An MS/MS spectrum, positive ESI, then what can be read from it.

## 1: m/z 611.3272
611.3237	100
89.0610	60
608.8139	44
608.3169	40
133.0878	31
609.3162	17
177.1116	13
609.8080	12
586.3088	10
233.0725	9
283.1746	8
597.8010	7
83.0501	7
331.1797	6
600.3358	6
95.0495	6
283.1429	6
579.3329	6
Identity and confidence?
By mass alone: 89.0610 C4H9O2+, 83.0501 C5H7O+. Possible markers: 89.0610 (polyethylene glycol unit). RT = 4.9 min

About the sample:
Source: Mus musculus
Instrument: maXis 4G
Preparation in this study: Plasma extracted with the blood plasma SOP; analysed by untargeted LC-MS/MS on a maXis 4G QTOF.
Sample: group: specific-pathogen-free mouse
Project: Nobel twin study blood plasma
Accession: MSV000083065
